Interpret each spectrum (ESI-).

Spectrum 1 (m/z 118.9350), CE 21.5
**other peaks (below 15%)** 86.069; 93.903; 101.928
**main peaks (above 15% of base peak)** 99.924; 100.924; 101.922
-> Likely inorganic or metal-containing ion. This scan alone may not settle the call. The spectrum may be mixed. Observed at 39.1 min.

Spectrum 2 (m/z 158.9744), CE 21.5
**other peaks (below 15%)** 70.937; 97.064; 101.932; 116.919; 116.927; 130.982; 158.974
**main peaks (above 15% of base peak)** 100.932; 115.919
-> Likely inorganic or metal-containing ion. Observed at 39.1 min.

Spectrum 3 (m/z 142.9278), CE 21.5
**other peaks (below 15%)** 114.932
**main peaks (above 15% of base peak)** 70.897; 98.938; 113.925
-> Likely inorganic or metal-containing ion. Observed at 39.1 min.

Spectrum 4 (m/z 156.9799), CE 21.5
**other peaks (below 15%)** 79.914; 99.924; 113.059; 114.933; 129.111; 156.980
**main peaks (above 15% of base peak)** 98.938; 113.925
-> Likely inorganic or metal-containing ion. Observed at 39.1 min.

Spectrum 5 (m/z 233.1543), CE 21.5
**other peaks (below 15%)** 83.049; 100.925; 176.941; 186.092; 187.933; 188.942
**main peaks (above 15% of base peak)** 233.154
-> Likely inorganic or metal-containing ion. This scan alone may not settle the call. Observed at 39.2 min.

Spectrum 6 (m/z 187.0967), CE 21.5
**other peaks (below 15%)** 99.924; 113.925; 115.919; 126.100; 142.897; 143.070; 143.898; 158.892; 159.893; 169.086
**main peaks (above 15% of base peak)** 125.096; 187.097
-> Likely inorganic or metal-containing ion. This scan alone may not settle the call. Observed at 39.2 min.

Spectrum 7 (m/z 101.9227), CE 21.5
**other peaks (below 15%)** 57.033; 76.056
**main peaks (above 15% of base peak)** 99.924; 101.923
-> Likely inorganic or metal-containing ion. This scan alone may not settle the call. The spectrum may be mixed. Observed at 39.2 min.

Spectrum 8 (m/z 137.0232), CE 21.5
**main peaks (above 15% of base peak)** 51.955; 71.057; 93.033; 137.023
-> Likely inorganic or metal-containing ion. This scan alone may not settle the call. The spectrum may be mixed. Observed at 39.2 min.

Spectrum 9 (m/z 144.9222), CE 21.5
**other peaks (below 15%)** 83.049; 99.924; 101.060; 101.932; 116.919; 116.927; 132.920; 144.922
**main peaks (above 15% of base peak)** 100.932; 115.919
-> Likely inorganic or metal-containing ion. Observed at 39.2 min.

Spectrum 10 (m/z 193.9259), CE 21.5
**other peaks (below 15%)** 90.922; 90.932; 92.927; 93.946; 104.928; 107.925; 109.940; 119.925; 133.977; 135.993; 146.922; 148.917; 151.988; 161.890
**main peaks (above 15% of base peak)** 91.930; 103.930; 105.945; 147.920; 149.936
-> Likely inorganic or metal-containing ion. Observed at 39.2 min.

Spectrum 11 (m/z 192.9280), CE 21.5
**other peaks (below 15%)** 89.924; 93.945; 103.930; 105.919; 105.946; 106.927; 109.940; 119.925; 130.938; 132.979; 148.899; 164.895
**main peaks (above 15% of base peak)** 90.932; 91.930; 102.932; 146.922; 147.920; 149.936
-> Likely inorganic or metal-containing ion. Observed at 39.2 min.

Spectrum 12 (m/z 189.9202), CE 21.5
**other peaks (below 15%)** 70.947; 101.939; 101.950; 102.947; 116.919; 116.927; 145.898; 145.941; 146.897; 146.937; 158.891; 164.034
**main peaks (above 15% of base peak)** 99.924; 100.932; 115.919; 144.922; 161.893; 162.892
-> Likely inorganic or metal-containing ion. Observed at 39.2 min.

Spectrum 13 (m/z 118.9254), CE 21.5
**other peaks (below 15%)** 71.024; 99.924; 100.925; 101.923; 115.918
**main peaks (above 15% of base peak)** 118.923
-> Likely inorganic or metal-containing ion. The spectrum may be mixed. Observed at 39.2 min.

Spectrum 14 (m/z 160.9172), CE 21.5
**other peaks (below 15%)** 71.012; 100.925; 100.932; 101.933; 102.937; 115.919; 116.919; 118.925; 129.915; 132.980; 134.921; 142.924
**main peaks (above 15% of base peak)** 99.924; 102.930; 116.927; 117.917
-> Likely inorganic or metal-containing ion. The spectrum may be mixed. Observed at 39.2 min.

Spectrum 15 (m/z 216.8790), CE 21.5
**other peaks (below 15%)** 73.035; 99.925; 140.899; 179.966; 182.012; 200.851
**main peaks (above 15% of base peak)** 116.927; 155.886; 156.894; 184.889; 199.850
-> Likely inorganic or metal-containing ion. The spectrum may be mixed. Observed at 39.2 min.

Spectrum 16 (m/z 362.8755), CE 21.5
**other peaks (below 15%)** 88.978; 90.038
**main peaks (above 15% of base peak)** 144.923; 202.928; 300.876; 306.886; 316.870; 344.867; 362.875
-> Likely inorganic or metal-containing ion. Observed at 39.2 min.

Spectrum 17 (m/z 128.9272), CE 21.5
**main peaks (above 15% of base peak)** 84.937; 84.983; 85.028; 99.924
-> Likely inorganic or metal-containing ion. The spectrum may be mixed. Observed at 39.2 min.

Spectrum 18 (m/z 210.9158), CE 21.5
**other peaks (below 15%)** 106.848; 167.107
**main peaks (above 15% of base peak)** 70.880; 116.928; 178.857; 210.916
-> Likely inorganic or metal-containing ion. Observed at 39.2 min.

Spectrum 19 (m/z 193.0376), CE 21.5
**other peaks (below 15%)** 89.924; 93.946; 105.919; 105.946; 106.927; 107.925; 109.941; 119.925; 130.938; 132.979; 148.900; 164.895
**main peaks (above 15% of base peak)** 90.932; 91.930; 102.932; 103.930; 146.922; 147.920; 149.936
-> Likely inorganic or metal-containing ion. The spectrum may be mixed. Observed at 39.2 min.

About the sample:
Organism or sample type: Solanum lycopersicum
Instrument: Thermo Q Exactive Plus Orbitrap
Method: C30 reversed phase, negative mode
Treatment: hypoxia (48 h waterlogging)
Strain: Moneymaker
Extract: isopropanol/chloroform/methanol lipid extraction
Material: roots
Run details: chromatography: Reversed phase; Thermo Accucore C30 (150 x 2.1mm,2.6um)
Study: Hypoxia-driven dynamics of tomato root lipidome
